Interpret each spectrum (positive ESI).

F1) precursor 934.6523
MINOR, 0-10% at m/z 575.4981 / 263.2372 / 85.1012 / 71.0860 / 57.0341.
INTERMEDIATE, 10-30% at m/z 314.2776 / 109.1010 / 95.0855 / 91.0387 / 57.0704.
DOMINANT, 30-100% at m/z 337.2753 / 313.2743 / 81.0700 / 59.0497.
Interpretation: By mass alone: 109.1010 C8H13+, 95.0855 C7H11+, 91.0387 C3H7O3+, 85.1012 C6H13+, 81.0700 C6H9+, 71.0860 C5H11+, 59.0497 C3H7O+, 57.0704 C4H9+, 57.0341 C3H5O+. Formula: undetermined. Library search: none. RT = 6.2 min

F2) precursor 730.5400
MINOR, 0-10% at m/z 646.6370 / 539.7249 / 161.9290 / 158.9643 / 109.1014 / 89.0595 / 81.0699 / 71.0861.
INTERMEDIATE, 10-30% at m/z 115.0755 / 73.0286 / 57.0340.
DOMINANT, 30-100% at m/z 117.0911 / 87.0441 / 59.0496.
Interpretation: By mass alone: 109.1014 C8H13+, 89.0595 C4H9O2+, 87.0441 C4H7O2+, 81.0699 C6H9+, 73.0286 C3H5O2+, 71.0861 C5H11+, 59.0496 C3H7O+, 57.0340 C3H5O+. Candidate ion formulas, none certain: C40H77NO8P+ (score 0.49, explains 80%); C47H72NO5+ (score 0.10, explains 80%). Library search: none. RT = 6.9 min

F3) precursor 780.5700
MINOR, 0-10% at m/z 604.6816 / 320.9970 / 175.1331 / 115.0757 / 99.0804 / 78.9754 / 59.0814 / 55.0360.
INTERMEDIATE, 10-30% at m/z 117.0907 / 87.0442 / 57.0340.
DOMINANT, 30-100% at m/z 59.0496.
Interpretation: By mass alone: 115.0757 C6H11O2+, 87.0442 C4H7O2+, 59.0496 C3H7O+, 57.0340 C3H5O+. Formula: undetermined. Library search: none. RT = 6.9 min

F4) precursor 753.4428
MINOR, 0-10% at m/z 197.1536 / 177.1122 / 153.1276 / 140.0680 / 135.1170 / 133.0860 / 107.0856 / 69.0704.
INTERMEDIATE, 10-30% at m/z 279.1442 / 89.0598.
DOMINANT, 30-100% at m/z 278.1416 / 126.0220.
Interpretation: By mass alone: 135.1170 C10H15+, 89.0598 C4H9O2+. Formula: undetermined. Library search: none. RT = 2.8 min

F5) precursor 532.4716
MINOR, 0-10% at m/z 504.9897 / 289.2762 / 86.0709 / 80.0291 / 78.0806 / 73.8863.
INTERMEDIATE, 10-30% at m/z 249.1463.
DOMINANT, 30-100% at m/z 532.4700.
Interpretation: A weak lead: Cer 32:1;O2, C32H63NO3, [M+Na]+. This ion alone may not settle the call. RT = 6.4 min.
Peaks:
m/z 532.4700 C32H63NNaO3+ precursor
m/z 289.2762 C20H35N+•
m/z 249.1463 C13H22NaO3+

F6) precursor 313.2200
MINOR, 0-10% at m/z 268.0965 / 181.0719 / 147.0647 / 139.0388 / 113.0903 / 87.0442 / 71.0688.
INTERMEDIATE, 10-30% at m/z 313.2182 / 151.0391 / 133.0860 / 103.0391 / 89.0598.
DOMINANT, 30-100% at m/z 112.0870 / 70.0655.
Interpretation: By mass alone: 103.0391 C4H7O3+, 89.0598 C4H9O2+, 87.0442 C4H7O2+, 70.0655 C4H8N+. Formula: undetermined. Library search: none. RT = 1.5 min

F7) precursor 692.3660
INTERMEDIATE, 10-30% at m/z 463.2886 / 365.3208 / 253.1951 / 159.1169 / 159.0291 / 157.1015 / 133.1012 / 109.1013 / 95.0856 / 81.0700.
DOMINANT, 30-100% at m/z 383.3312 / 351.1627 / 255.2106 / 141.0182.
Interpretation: By mass alone: 159.1169 C12H15+, 157.1015 C12H13+, 133.1012 C10H13+, 109.1013 C8H13+, 95.0856 C7H11+, 81.0700 C6H9+. Candidate ion formulas, none certain: C36H54NO12+ (score 0.09, explains 100%). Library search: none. RT = 3.0 min

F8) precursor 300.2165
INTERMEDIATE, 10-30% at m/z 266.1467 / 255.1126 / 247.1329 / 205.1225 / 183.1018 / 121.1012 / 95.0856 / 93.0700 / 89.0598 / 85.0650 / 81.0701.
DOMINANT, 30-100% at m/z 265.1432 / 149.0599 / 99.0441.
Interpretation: Likely formula C16H26O4 ([M+NH4]+, ion C16H30NO4+). RT = 2.6 min.
Peaks:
m/z 205.1225 C13H17O2+ (C3H13NO2 lost)
m/z 183.1018 C10H15O3+ (C6H15NO lost)
m/z 149.0599 C9H9O2+ (C7H21NO2 lost)
m/z 121.1012 C9H13+ (C7H17NO4 lost)
m/z 99.0441 C5H7O2+
m/z 95.0856 C7H11+
m/z 93.0700 C7H9+
m/z 85.0650 C5H9O+
m/z 81.0701 C6H9+

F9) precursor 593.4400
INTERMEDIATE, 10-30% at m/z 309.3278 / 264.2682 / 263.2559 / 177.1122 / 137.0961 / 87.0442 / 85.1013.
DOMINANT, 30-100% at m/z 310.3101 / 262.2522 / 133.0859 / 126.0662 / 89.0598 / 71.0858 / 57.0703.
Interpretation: By mass alone: 89.0598 C4H9O2+, 87.0442 C4H7O2+, 85.1013 C6H13+, 71.0858 C5H11+, 57.0703 C4H9+. Formula: undetermined. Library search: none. RT = 5.7 min

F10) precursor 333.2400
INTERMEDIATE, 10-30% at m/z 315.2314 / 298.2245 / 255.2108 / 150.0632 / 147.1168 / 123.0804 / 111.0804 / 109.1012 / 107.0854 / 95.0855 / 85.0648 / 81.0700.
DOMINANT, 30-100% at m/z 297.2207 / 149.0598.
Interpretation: Likely formula C21H32O3 ([M+H]+, ion C21H33O3+). RT = 2.9 min.
Ranked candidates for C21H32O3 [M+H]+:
17-Hydroxypregnane-3,20-dione, CC(=O)C1(O)CCC2C3CCC4CC(=O)CCC4(C)C3CCC21C, p=0.06
Alfaxalone, CC(=O)C1CCC2C3CCC4CC(O)CCC4(C)C3C(=O)CC12C, p=0.04
none of these, p=0.90
Peaks:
m/z 315.2314 C21H31O2+ (H2O lost)
m/z 297.2207 C21H29O+ (2 H2O lost)
m/z 255.2108 C19H27+ (C2H6O3 lost)
m/z 149.0598 C9H9O2+ (C12H24O lost)
m/z 147.1168 C11H15+ (C10H18O3 lost)
m/z 123.0804 C8H11O+
m/z 111.0804 C7H11O+
m/z 109.1012 C8H13+
m/z 107.0854 C8H11+
m/z 95.0855 C7H11+
m/z 85.0648 C5H9O+
m/z 81.0700 C6H9+

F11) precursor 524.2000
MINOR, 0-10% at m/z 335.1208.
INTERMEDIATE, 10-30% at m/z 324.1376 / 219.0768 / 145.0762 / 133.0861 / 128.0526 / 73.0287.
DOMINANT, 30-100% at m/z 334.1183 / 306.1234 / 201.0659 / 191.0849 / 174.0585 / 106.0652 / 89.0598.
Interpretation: Likely formula C26H29N5O5S ([M+H]+, ion C26H30N5O5S+). RT = 2.6 min.
Peaks:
m/z 219.0768 C11H11N2O3+
m/z 174.0585 C7H12NO2S+
m/z 145.0762 C9H9N2+
m/z 128.0526 C6H10NS+
m/z 106.0652 C7H8N+
m/z 73.0287 C3H5O2+

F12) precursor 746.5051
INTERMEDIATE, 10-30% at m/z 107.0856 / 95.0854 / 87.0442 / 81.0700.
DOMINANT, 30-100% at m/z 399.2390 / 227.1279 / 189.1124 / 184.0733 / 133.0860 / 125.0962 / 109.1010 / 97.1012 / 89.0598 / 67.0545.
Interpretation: By mass alone: 109.1010 C8H13+, 107.0856 C8H11+, 97.1012 C7H13+, 95.0854 C7H11+, 89.0598 C4H9O2+, 87.0442 C4H7O2+, 81.0700 C6H9+, 67.0545 C5H7+. Formula: undetermined. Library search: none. RT = 4.1 min

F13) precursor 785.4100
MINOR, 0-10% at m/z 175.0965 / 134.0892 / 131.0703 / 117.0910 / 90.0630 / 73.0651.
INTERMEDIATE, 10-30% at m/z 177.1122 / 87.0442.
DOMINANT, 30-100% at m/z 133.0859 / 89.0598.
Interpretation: By mass alone: 89.0598 C4H9O2+, 87.0442 C4H7O2+. Formula: undetermined. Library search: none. RT = 2.3 min

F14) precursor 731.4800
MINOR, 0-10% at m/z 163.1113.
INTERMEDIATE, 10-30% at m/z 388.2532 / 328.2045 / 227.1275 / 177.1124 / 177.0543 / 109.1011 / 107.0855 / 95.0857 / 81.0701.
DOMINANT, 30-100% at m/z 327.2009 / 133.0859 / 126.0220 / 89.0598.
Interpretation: By mass alone: 109.1011 C8H13+, 107.0855 C8H11+, 95.0857 C7H11+, 89.0598 C4H9O2+, 81.0701 C6H9+. Formula: undetermined. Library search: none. RT = 3.5 min

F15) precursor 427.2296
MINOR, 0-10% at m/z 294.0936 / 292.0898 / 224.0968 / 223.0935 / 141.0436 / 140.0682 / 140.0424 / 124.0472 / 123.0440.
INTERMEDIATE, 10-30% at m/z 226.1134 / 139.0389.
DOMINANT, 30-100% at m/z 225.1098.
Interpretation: Best ion formula, uncertain: C20H36NaO8+. RT = 1.5 min.
Peaks:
m/z 225.1098 C10H18NaO4+
m/z 223.0935 C10H16NaO4+
m/z 139.0389 C7H7O3+
m/z 123.0440 C7H7O2+

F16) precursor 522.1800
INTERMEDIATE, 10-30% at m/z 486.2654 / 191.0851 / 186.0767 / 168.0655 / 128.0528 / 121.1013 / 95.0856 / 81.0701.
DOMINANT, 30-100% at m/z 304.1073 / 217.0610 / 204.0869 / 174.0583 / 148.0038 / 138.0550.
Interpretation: Likely formula C26H27N5O5S ([M+H]+, ion C26H28N5O5S+). A better scan would help confirm this. RT = 3.0 min.
Peaks:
m/z 174.0583 C7H12NO2S+
m/z 168.0655 C8H10NO3+
m/z 138.0550 C7H8NO2+
m/z 128.0528 C6H10NS+
m/z 121.1013 C9H13+
m/z 95.0856 C7H11+
m/z 81.0701 C6H9+

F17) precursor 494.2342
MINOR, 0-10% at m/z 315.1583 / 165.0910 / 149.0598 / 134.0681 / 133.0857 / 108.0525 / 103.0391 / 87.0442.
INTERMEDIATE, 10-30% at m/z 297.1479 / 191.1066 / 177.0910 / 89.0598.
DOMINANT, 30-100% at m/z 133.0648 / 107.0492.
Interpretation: Likely O=C(CCc1ccc(O)cc1)CC(CCc1ccc(O)cc1)OC1OC(CO)C(O)C(O)C1O or a close isomer (C25H32O9, [M+NH4]+). Class: Diarylheptanoids. RT = 2.4 min.
Ranked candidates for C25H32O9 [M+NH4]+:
O=C(CCc1ccc(O)cc1)CC(CCc1ccc(O)cc1)OC1OC(CO)C(O)C(O)C1O, p=0.78
O=C(CCc1ccc(O)cc1)CC(CCc1ccc(O)cc1)OCC1OC(O)C(O)C(O)C1O, p=0.03
none of these, p=0.19
Peaks:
m/z 315.1583 C19H23O4+ (C6H13NO5 lost)
m/z 297.1479 C19H21O3+ (C6H15NO6 lost)
m/z 191.1066 C12H15O2+
m/z 177.0910 C11H13O2+
m/z 165.0910 C10H13O2+
m/z 149.0598 C9H9O2+
m/z 133.0857 C6H13O3+
m/z 133.0648 C9H9O+
m/z 107.0492 C7H7O+
m/z 103.0391 C4H7O3+
m/z 89.0598 C4H9O2+
m/z 87.0442 C4H7O2+

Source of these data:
Sample origin: Homo sapiens
Instrument: Q Exactive
Study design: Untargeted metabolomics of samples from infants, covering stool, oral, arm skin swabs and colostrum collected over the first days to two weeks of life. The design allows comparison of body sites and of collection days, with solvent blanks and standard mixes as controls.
Material: feces
Method: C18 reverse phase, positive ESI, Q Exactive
Extract: ethanol-water (9:1)
Time: day 6
Keywords: SEED, untargeted metabolomics, fecal
Accession: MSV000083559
